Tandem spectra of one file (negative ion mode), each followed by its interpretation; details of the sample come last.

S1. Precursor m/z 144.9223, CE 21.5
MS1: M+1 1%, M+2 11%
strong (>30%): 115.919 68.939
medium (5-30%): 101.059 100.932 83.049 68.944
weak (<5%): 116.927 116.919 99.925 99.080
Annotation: Reads as inorganic or metal-containing ion. tR 780 s.

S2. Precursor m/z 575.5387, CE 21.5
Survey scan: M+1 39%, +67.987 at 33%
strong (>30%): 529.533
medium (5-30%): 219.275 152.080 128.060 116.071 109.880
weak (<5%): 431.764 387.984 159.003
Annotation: Reads as inorganic or metal-containing ion. This scan alone may not settle the call. tR 780 s.

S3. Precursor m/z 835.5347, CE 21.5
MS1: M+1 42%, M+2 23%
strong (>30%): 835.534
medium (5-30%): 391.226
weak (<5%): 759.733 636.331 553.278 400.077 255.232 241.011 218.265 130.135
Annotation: C43H80O13P-; most likely C43H81O13P as [M-H]-. No structure assigned. tR 780 s.

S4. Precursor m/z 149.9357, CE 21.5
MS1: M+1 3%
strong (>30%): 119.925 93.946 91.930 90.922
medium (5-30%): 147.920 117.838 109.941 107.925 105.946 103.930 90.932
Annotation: Reads as inorganic or metal-containing ion. tR 781 s.

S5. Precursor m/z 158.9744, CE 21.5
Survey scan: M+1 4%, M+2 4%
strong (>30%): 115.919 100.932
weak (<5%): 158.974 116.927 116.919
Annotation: Reads as inorganic or metal-containing ion. tR 783 s.

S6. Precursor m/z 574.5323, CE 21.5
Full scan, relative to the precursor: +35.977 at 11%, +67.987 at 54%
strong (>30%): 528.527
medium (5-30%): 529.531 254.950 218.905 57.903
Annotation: Reads as inorganic or metal-containing ion. tR 783 s.

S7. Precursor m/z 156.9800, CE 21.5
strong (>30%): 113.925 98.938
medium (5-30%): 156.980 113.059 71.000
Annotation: Reads as inorganic or metal-containing ion. tR 784 s.

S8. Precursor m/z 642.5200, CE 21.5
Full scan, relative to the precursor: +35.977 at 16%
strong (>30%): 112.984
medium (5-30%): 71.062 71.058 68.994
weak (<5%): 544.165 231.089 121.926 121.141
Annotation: Reads as inorganic or metal-containing ion. This scan alone may not settle the call. tR 785 s.

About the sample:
Organism: Solanum lycopersicum
Mass spectrometer: Thermo Q Exactive Plus Orbitrap
Preparation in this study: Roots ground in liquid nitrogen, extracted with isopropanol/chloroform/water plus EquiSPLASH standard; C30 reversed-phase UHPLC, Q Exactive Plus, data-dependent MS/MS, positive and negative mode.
Treatment: control (no waterlogging)
Method: C30 reversed phase, negative mode
Material: roots
Strain: Moneymaker
Extract: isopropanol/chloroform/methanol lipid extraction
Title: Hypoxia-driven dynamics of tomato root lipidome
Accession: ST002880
